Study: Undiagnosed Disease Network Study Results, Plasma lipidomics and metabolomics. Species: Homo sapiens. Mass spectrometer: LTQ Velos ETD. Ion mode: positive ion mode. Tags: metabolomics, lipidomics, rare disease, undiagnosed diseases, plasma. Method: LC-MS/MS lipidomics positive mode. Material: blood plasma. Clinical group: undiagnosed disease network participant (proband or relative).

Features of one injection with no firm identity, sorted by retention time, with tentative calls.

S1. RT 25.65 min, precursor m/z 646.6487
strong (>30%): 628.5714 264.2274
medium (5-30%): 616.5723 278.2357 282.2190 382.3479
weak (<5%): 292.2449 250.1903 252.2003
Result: Ion formula probably C43H84NO2+. This scan alone may not settle the call. Some main peaks are unassigned, so the spectrum may be mixed.

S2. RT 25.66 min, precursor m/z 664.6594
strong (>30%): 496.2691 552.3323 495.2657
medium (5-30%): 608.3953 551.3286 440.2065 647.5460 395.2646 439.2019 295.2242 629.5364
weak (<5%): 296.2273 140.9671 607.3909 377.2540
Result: Ion formula probably C43H86NO3+. Some main peaks are unassigned, so the spectrum may be mixed.

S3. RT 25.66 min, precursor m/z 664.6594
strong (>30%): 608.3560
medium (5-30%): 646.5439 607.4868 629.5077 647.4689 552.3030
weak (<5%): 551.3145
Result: Composition C43H86NO3+; not identified further. This scan alone may not settle the call. Some main peaks are unassigned, so the spectrum may be mixed.

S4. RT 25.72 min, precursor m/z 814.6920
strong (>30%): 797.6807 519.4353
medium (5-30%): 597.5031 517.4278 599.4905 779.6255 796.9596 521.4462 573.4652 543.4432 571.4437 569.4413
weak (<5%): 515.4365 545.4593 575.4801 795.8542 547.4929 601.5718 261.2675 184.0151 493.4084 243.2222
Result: Ion formula probably C51H92NO6+. Some main peaks are unassigned, so the spectrum may be mixed.

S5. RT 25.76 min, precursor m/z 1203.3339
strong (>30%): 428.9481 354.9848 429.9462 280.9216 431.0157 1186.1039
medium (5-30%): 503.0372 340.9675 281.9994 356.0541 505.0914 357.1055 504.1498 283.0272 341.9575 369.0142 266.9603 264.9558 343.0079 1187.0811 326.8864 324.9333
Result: Likely siloxane background ion. This scan alone may not settle the call. Confidence 0.93.

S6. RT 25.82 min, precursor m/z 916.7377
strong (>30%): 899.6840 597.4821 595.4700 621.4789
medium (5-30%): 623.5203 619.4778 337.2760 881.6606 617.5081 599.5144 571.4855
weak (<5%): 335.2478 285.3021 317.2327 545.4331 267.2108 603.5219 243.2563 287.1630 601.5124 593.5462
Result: Composition C59H98NO6+; not identified further.

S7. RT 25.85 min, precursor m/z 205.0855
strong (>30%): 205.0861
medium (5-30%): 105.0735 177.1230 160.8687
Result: Ion formula probably C12H13O3+. This scan alone may not settle the call.

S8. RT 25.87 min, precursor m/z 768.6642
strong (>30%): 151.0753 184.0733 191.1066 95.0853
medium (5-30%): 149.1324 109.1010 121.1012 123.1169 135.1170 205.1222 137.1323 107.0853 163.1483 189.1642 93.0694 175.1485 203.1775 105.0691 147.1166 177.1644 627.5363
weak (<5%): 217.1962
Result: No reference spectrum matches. No confident formula. Small ions: 163.1483 C12H19+, 149.1324 C11H17+, 147.1166 C11H15+, 137.1323 C10H17+, 135.1170 C10H15+, 123.1169 C9H15+, 121.1012 C9H13+, 109.1010 C8H13+, 107.0853 C8H11+, 95.0853 C7H11+, 93.0694 C7H9+.

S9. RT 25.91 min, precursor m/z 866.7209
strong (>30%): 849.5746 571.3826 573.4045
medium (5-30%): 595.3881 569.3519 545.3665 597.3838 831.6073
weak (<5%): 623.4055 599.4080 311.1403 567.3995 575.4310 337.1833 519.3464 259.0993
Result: Ion formula probably C55H96NO6+. This scan alone may not settle the call. Some main peaks are unassigned, so the spectrum may be mixed.

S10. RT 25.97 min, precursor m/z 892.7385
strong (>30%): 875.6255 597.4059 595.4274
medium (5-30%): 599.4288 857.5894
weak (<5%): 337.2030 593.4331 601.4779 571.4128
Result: Composition C57H98NO6+; not identified further. This scan alone may not settle the call.

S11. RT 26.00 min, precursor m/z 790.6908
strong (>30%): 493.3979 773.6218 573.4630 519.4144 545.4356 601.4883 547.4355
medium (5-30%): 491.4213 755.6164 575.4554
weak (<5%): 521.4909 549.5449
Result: Ion formula probably C49H92NO6+. Some main peaks are unassigned, so the spectrum may be mixed.

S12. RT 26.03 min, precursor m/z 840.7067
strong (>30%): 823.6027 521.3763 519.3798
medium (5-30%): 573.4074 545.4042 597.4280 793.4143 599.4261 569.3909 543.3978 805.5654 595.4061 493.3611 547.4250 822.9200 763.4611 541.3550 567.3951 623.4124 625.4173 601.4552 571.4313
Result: Ion formula probably C53H94NO6+. Some main peaks are unassigned, so the spectrum may be mixed.

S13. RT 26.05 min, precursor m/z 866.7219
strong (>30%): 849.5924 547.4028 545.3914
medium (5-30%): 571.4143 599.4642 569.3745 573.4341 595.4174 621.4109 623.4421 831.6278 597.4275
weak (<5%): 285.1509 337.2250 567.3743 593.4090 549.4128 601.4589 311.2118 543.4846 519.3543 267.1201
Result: Ion formula probably C55H96NO6+. Some main peaks are unassigned, so the spectrum may be mixed.

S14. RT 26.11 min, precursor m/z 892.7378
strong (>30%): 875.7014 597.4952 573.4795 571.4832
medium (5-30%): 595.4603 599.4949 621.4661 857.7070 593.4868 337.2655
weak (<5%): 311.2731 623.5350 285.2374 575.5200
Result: Composition C57H98NO6+; not identified further.

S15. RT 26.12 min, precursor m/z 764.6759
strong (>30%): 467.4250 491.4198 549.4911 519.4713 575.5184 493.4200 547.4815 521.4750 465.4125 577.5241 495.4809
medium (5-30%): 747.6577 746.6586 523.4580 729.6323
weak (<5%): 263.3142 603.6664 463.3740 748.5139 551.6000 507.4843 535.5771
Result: Ion formula probably C47H90NO6+.

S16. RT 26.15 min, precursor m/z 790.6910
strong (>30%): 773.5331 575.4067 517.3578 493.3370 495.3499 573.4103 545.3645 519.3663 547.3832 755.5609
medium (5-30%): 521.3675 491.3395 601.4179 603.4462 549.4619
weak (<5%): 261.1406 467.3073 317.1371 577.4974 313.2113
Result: Ion formula probably C49H92NO6+. Some main peaks are unassigned, so the spectrum may be mixed.

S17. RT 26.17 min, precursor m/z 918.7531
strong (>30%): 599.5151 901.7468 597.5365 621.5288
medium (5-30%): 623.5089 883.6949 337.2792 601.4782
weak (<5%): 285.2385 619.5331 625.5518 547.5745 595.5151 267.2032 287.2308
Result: Ion formula probably C59H100NO6+. This scan alone may not settle the call.

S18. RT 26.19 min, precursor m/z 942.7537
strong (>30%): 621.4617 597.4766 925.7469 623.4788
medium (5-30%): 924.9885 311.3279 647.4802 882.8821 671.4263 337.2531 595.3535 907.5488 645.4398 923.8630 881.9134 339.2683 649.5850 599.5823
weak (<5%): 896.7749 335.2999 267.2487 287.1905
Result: Ion formula probably C61H100NO6+.

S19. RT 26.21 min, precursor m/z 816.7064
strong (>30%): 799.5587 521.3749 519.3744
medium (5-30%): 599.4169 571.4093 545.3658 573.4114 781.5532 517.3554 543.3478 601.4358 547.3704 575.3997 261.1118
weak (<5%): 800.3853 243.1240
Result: Ion formula probably C51H94NO6+. Some main peaks are unassigned, so the spectrum may be mixed.

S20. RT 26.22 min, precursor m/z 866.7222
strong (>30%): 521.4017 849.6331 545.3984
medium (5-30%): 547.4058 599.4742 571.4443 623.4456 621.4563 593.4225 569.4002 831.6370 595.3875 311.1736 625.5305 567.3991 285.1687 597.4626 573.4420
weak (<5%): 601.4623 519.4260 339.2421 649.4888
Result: Ion formula probably C55H96NO6+. Some main peaks are unassigned, so the spectrum may be mixed.

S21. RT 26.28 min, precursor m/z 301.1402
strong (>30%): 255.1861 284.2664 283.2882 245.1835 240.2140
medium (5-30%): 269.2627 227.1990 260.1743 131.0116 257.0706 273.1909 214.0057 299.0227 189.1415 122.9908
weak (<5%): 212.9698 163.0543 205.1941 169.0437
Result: Ion formula probably C16H22NaO4+. This scan alone may not settle the call.

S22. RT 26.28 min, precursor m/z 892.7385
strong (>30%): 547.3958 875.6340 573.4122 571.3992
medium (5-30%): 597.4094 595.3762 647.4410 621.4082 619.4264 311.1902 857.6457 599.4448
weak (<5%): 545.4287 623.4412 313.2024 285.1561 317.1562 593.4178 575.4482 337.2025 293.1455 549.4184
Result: Ion formula probably C57H98NO6+. This scan alone may not settle the call.
